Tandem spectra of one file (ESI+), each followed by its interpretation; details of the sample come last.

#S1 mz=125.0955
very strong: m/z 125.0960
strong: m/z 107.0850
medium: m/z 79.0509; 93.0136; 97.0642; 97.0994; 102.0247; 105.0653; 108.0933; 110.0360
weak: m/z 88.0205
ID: Mass differences fit H2O to 107.0850, CO to 97.0994, C2H4 to 97.0642. Tentative composition C8H13O+. This scan alone may not settle the call. Retention time: 2.4 min.

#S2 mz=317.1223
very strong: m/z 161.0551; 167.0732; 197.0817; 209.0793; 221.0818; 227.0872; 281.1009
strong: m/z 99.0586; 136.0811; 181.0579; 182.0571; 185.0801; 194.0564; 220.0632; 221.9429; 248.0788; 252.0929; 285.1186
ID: Mass differences fit 2 H2O to 281.1009, C5H8O4 to 185.0801. Tentative composition C14H21O8+. This scan alone may not settle the call. Some main peaks are unassigned, so the spectrum may be mixed. Retention time: 2.5 min.

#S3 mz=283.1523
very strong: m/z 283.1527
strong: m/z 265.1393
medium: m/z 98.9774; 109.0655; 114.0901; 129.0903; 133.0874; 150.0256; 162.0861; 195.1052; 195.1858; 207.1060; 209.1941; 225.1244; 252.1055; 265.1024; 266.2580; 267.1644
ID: Tentative composition C15H23O5+. This scan alone may not settle the call. Retention time: 2.4 min.

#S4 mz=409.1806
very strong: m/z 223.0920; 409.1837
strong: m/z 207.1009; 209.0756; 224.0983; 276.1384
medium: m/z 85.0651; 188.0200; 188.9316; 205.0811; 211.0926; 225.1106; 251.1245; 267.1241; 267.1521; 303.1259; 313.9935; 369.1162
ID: Small ions: 85.0651 C5H9O+. Formula: undetermined. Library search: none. Retention time: 2.5 min.

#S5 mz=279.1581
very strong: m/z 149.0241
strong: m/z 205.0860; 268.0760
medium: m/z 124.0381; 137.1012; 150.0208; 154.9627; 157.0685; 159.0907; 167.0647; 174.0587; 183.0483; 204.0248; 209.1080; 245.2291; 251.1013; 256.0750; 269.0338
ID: Composition C16H23O4+; not identified further. This scan alone may not settle the call. Some main peaks are unassigned, so the spectrum may be mixed. Retention time: 2.5 min.

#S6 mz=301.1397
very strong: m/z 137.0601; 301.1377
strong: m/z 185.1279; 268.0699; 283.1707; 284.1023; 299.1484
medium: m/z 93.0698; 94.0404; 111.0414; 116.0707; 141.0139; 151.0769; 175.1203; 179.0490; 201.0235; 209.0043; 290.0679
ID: Small ions: 116.0707 C5H10NO2+, 93.0698 C7H9+. Formula: undetermined. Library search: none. Retention time: 2.6 min.

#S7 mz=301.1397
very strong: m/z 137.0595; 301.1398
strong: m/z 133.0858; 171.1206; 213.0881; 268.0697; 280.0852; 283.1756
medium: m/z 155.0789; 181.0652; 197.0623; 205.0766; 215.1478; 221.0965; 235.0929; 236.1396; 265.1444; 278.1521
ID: Tentative composition C16H22NaO4+. This scan alone may not settle the call. Some main peaks are unassigned, so the spectrum may be mixed. Retention time: 2.4 min.

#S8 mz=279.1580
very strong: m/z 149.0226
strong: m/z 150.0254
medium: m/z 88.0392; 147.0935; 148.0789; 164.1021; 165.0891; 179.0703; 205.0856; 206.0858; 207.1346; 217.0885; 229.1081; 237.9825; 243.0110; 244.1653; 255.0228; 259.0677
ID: Tentatively Dibutyl phthalate, CCCCOC(=O)c1ccccc1C(=O)OCCCC or a related isomer (C16H22O4, [M+H]+). Retention time: 2.4 min.
Possible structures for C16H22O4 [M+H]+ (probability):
Dibutyl phthalate, CCCCOC(=O)c1ccccc1C(=O)OCCCC: 24%
Butyl isobutyl phthalate, CCCCOC(=O)c1ccccc1C(=O)OCC(C)C: 3%
something else: 73%

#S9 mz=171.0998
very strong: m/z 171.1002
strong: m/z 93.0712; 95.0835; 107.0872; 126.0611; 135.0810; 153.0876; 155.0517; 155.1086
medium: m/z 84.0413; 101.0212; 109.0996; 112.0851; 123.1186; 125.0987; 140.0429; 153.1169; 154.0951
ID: Formula: undetermined. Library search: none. Retention time: 2.5 min.

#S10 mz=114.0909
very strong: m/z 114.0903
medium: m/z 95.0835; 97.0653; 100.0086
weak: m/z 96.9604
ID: Mass differences fit NH3 to 97.0653. Composition C6H12NO+; not identified further. This scan alone may not settle the call. Retention time: 2.5 min.

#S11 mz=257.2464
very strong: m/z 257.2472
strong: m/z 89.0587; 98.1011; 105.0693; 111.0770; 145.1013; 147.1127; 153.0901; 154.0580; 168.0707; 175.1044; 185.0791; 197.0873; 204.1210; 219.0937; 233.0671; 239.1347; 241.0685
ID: Tentative composition C16H33O2+. This scan alone may not settle the call. Some main peaks are unassigned, so the spectrum may be mixed. Retention time: 2.4 min.

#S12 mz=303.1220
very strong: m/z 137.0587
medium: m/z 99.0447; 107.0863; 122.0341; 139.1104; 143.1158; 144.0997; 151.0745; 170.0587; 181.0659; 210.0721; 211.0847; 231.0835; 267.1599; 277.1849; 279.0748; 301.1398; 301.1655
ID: Tentative composition C17H19O5+. This scan alone may not settle the call. Retention time: 2.5 min.

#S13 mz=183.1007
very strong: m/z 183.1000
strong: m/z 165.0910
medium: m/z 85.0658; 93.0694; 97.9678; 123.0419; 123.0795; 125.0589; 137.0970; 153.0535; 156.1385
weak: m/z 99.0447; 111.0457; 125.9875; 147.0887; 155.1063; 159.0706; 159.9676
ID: Mass differences fit H2O to 165.0910, CO to 155.1063, C2H4O2 to 123.0795. Small ions: 137.0970 C9H13O+, 93.0694 C7H9+, 85.0658 C5H9O+. Formula: undetermined. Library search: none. Retention time: 2.5 min.

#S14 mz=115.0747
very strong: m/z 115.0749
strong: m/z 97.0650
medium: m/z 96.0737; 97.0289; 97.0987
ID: Mass differences fit H2O to 97.0650. Ion C6H11O2+, likely [M+H]+ of C6H10O2; structure open. This scan alone may not settle the call. Retention time: 2.4 min.
Possible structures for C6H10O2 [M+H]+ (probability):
Gamma-Caprolactone, CCC1CCC(=O)O1: 23%
something else: 77%

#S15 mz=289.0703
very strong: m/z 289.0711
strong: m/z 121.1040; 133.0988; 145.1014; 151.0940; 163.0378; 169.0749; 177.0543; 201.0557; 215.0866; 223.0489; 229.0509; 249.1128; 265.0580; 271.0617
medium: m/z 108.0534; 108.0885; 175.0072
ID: Composition C15H13O6+; not identified further. Some main peaks are unassigned, so the spectrum may be mixed. Retention time: 2.6 min.

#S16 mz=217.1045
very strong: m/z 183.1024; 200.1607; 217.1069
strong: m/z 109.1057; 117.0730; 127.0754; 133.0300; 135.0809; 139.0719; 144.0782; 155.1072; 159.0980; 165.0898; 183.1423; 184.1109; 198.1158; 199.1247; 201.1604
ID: Formula: undetermined. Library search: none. Retention time: 2.4 min.

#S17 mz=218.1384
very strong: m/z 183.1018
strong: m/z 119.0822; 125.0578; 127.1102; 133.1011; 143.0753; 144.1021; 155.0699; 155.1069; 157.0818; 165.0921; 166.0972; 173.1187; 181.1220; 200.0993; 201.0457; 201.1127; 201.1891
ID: Mass differences fit NH3 to 201.1127, H2O + NH3 to 183.1018. Composition C10H20NO4+; not identified further. Some main peaks are unassigned, so the spectrum may be mixed. Retention time: 2.5 min.

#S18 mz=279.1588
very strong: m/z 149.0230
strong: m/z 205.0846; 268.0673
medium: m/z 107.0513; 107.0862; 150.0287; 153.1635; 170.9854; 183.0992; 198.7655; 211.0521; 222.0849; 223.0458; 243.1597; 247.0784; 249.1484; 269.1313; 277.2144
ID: Mass differences fit CH2O to 249.1484. Ion C16H23O4+, likely [M+H]+ of C16H22O4; structure open. Some main peaks are unassigned, so the spectrum may be mixed. Retention time: 2.4 min.

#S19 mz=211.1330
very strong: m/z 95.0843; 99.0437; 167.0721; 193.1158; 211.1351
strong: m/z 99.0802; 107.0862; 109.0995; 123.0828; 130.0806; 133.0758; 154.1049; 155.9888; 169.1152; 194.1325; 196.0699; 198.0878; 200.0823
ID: Small ions: 107.0862 C8H11+. Formula: undetermined. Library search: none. Retention time: 2.4 min.

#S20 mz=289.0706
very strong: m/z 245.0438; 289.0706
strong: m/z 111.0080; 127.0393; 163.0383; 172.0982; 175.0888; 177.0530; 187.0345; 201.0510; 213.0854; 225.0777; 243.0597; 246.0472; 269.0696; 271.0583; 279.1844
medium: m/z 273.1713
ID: Composition C15H13O6+; not identified further. Some main peaks are unassigned, so the spectrum may be mixed. Retention time: 2.5 min.

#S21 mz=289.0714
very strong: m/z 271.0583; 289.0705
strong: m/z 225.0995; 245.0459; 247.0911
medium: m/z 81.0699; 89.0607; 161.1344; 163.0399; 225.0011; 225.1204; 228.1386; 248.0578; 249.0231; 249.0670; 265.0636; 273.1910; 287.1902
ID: Tentative composition C15H13O6+. Some main peaks are unassigned, so the spectrum may be mixed. Retention time: 2.5 min.

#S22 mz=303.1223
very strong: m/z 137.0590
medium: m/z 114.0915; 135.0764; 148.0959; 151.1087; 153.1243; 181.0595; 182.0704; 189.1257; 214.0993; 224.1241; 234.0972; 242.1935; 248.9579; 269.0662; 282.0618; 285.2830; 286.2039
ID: Ion C17H19O5+, likely [M+H]+ of C17H18O5; structure open. This scan alone may not settle the call. Retention time: 2.6 min.

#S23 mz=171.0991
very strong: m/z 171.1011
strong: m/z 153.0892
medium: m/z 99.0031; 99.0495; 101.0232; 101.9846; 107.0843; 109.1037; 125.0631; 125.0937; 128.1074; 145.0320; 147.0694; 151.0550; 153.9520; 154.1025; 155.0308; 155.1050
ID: Mass differences fit H2O to 153.0892, CH2O2 to 125.0937. Formula: undetermined. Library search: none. Retention time: 2.5 min.

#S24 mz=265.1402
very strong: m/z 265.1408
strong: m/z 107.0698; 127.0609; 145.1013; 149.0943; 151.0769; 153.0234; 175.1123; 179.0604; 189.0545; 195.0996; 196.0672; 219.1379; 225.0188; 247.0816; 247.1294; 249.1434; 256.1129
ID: Mass differences fit H2O to 247.1294. Tentative composition C13H22NaO4+. Another ion of the same compound would help confirm this. Some main peaks are unassigned, so the spectrum may be mixed. Retention time: 2.4 min.

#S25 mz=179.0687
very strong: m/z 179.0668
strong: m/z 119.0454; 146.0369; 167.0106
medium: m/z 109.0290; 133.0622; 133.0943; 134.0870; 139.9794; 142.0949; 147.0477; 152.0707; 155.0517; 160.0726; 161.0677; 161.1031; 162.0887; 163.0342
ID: Mass differences fit CH2O2 to 133.0622. Tentative composition C8H12NaO3+. Another ion of the same compound would help confirm this. Retention time: 2.5 min.

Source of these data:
Listed for the study as a whole: Homo sapiens, environmental samples
MS platform: maXis
Preparation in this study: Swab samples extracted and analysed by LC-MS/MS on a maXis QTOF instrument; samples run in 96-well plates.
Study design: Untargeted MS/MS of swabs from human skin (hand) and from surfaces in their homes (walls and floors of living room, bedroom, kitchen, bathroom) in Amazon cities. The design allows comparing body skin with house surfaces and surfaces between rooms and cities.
Run details: material: house floor surface
Data set: Amazon skin and environmental samples
MassIVE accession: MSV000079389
